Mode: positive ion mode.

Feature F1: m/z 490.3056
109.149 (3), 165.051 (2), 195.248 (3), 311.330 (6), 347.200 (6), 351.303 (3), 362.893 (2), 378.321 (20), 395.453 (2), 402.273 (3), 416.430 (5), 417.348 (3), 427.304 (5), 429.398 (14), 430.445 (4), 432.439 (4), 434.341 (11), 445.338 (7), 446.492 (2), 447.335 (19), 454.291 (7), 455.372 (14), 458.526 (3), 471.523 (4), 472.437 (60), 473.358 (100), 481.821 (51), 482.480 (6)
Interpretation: Best ion formula, uncertain: C28H45NO4P+. Another ion of the same compound would help confirm this. Some main peaks are unassigned, so the spectrum may be mixed. Elutes at 26.9 min.

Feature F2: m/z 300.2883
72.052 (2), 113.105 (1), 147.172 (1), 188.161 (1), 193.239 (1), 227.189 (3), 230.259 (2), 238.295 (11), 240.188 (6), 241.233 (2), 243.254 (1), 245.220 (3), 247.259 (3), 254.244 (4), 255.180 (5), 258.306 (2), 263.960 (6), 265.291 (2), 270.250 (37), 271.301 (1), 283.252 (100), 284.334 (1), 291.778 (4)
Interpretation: Ion formula C18H38NO2+; adduct and structure open. Elutes at 27.1 min.

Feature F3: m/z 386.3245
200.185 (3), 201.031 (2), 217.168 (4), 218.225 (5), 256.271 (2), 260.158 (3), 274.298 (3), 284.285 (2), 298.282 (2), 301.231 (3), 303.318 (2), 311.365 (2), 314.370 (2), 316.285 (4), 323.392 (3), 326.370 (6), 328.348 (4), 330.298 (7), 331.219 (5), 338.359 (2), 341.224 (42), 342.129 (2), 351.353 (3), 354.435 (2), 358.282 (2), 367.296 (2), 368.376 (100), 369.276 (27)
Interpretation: Best ion formula, uncertain: C22H44NO4+. Elutes at 27.3 min.

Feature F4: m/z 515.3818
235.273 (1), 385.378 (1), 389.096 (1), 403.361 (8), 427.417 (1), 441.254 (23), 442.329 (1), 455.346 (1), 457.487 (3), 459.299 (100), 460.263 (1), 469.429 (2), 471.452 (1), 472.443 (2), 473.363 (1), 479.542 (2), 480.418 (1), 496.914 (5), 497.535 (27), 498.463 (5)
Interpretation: Best ion formula, uncertain: C31H51N2O4+. Another ion of the same compound would help confirm this. Some main peaks are unassigned, so the spectrum may be mixed. Elutes at 27.3 min.

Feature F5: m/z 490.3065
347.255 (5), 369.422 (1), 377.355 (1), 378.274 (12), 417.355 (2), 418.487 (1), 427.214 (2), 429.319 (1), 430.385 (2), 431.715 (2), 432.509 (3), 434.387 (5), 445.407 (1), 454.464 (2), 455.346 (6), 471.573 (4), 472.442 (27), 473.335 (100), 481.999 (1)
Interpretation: Best ion formula, uncertain: C28H45NO4P+. Another ion of the same compound would help confirm this. Some main peaks are unassigned, so the spectrum may be mixed. Elutes at 28.0 min.

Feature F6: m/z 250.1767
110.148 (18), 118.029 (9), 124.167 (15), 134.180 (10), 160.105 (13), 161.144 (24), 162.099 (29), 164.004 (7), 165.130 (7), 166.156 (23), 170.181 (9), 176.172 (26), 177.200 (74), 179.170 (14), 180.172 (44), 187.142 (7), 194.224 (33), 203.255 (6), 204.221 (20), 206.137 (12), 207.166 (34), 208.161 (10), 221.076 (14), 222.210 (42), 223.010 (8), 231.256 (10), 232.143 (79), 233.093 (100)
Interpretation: Ion formula C13H25NNaO2+; adduct and structure open. Another ion of the same compound would help confirm this. Elutes at 28.4 min.

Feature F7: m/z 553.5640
184.123 (2), 270.313 (25, C18H40N+), 284.294 (100, C18H38NO+), 479.358 (1), 493.433 (2), 495.463 (2), 497.290 (2), 507.355 (1), 517.403 (2), 521.473 (1), 535.432 (18), 536.411 (4)
Interpretation: Best ion formula, uncertain: C35H73N2O2+. Estimated probability 0.61. Elutes at 28.6 min.

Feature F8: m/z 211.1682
93.069 (24, C7H9+), 95.085 (78, C7H11+), 97.064 (38, C6H9O+), 97.101 (23, C7H13+), 105.069 (11, C8H9+), 107.085 (22, C8H11+), 109.064 (12, C7H9O+), 109.101 (73, C8H13+), 111.080 (24, C7H11O+), 119.085 (24), 121.101 (11, C9H13+), 123.080 (22, C8H11O+), 123.116 (18, C9H15+), 125.096 (12, C8H13O+), 133.101 (36, C10H13+), 134.972 (32), 137.095 (14, C9H13O+), 147.117 (33, C11H15+), 149.132 (22, C11H17+), 151.111 (79, C10H15O+), 151.146 (16), 165.127 (15, C11H17O+), 175.148 (89, C13H19+), 183.081 (11), 193.121 (11), 193.158 (39, C13H21O+), 196.088 (25), 211.170 (100, C13H23O2+ (precursor))
Interpretation: Likely formula C13H22O2 ([M+H]+, ion C13H23O2+). Estimated probability 0.89. Elutes at 28.9 min.

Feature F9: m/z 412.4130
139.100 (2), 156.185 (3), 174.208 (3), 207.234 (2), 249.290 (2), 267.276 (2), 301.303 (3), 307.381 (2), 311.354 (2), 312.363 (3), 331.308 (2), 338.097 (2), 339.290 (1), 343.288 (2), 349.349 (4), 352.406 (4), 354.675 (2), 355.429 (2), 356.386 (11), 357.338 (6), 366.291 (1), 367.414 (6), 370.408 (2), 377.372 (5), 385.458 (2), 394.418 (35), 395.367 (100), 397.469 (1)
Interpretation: Best ion formula, uncertain: C26H54NO2+. Another ion of the same compound would help confirm this. Some main peaks are unassigned, so the spectrum may be mixed. Elutes at 29.1 min.

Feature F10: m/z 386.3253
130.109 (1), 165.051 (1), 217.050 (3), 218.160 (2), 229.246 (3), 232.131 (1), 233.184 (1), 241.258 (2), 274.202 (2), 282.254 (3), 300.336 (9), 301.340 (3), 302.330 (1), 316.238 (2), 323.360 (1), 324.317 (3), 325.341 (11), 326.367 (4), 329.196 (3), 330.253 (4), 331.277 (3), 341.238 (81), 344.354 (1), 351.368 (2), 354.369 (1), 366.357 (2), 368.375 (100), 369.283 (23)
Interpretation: Best ion formula, uncertain: C22H44NO4+. This scan alone may not settle the call. Elutes at 29.2 min.

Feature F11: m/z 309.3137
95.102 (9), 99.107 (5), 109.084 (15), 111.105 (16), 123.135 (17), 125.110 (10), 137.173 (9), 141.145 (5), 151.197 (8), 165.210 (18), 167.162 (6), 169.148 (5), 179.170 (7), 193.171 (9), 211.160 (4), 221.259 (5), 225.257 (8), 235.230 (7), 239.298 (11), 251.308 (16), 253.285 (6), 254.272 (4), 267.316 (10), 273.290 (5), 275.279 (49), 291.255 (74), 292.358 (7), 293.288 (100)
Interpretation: Ion formula C21H41O+; adduct and structure open. This scan alone may not settle the call. Some main peaks are unassigned, so the spectrum may be mixed. Elutes at 29.3 min.

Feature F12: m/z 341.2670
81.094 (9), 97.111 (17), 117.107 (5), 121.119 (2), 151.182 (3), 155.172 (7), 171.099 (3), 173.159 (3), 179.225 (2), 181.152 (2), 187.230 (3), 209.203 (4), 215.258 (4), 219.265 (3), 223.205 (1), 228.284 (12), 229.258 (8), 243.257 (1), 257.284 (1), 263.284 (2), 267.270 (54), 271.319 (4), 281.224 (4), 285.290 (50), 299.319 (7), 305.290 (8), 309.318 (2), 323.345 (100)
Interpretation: Ion formula C20H37O4+; adduct and structure open. This scan alone may not settle the call. Elutes at 29.4 min.

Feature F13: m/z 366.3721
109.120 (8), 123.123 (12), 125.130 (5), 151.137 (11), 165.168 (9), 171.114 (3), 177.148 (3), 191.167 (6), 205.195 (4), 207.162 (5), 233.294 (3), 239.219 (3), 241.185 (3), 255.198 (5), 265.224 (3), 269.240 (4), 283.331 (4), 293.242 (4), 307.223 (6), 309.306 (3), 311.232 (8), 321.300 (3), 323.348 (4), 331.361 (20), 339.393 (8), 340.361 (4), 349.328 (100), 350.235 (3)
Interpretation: Best ion formula, uncertain: C24H48NO+. This scan alone may not settle the call. Some main peaks are unassigned, so the spectrum may be mixed. Elutes at 29.6 min.

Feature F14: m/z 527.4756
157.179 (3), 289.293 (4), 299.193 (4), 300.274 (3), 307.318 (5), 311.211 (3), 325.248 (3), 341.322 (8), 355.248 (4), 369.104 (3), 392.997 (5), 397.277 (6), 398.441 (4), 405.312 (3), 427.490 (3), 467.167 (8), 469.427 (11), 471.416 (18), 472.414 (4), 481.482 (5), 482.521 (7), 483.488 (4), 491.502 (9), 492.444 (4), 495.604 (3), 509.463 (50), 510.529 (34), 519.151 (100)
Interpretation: Best ion formula, uncertain: C31H63N2O4+. Another ion of the same compound would help confirm this. Elutes at 30.3 min.

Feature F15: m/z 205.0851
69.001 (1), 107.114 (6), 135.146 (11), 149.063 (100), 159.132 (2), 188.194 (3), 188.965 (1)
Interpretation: Best ion formula, uncertain: C12H13O3+. This scan alone may not settle the call. Some main peaks are unassigned, so the spectrum may be mixed. Elutes at 30.4 min.

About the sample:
Species: Homo sapiens
Mass spectrometer: LTQ Orbitrap Velos
Sample: extract: MPLEx chloroform phase (lipids); time: 36 h; material: primary human microvascular endothelial cells; method: lipidomics, positive mode, HSS T3 column, LTQ Orbitrap Velos; treatment: mock infection
Data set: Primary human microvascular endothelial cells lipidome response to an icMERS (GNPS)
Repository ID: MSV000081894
